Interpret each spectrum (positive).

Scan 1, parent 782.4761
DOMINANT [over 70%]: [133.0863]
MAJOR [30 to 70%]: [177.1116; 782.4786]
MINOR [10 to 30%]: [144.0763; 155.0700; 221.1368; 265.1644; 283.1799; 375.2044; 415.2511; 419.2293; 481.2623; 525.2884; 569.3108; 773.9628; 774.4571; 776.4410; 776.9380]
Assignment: Fragments with one fitting formula: 155.0700 C8H11O3+, 144.0763 C5H10N3O2+, 133.0863 C6H13O3+. Commonly read as 133.0863 (polyethylene glycol unit), though other structures fit. RT 4.2 min.

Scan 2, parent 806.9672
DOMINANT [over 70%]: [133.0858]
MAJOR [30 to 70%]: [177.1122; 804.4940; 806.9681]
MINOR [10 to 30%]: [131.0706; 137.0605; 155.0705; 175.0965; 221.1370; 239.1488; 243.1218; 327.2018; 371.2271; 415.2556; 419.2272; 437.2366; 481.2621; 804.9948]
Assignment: Fragments with one fitting formula: 155.0705 C8H11O3+, 133.0858 C6H13O3+, 131.0706 C6H11O3+. Commonly read as 133.0858 (polyethylene glycol unit), though other structures fit. RT 4.2 min.

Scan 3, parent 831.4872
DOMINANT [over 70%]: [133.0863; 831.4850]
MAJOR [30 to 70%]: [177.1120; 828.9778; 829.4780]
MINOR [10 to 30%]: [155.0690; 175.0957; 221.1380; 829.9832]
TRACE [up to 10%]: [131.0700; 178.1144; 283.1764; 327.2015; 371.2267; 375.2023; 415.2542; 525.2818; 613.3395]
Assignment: Fragments with one fitting formula: 133.0863 C6H13O3+, 131.0700 C6H11O3+. Commonly read as 133.0863 (polyethylene glycol unit), though other structures fit. RT 4.2 min.

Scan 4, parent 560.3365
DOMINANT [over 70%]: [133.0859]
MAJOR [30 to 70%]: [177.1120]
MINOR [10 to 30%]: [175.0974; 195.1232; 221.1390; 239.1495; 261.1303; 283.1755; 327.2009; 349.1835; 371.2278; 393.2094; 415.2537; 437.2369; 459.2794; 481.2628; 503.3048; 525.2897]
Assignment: Fragments with one fitting formula: 133.0859 C6H13O3+. Commonly read as 133.0859 (polyethylene glycol unit), though other structures fit. RT 4.2 min.

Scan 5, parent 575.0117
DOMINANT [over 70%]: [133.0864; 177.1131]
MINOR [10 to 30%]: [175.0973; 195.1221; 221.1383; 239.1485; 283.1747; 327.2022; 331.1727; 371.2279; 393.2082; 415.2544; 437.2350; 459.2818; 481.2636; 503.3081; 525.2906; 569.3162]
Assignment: Fragments with one fitting formula: 133.0864 C6H13O3+. Commonly read as 133.0864 (polyethylene glycol unit), though other structures fit. RT 4.3 min.

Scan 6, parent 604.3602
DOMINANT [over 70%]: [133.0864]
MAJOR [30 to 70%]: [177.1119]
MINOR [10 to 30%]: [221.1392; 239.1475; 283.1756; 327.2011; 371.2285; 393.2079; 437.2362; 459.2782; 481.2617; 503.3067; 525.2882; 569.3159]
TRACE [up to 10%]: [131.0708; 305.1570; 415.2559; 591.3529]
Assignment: Fragments with one fitting formula: 133.0864 C6H13O3+, 131.0708 C6H11O3+. Commonly read as 133.0864 (polyethylene glycol unit), though other structures fit. RT 4.3 min.

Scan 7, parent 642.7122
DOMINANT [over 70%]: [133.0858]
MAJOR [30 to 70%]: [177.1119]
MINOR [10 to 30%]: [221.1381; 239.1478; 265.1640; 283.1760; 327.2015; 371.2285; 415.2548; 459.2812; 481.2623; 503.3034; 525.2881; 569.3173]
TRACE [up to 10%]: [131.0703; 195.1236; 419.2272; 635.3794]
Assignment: Fragments with one fitting formula: 133.0858 C6H13O3+, 131.0703 C6H11O3+. Commonly read as 133.0858 (polyethylene glycol unit), though other structures fit. RT 4.3 min.

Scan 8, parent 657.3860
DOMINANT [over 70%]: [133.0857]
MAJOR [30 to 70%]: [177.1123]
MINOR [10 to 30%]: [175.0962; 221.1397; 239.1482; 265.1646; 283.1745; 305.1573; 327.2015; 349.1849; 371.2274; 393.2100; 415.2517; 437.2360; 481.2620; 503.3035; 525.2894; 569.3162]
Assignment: Fragments with one fitting formula: 133.0857 C6H13O3+. Commonly read as 133.0857 (polyethylene glycol unit), though other structures fit. RT 4.3 min.

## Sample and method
Organism: Homo sapiens
MS platform: maXis
Study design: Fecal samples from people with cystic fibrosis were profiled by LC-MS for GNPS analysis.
Sample metadata: clinical group: cystic fibrosis; material: feces
Project: CF Fecal study
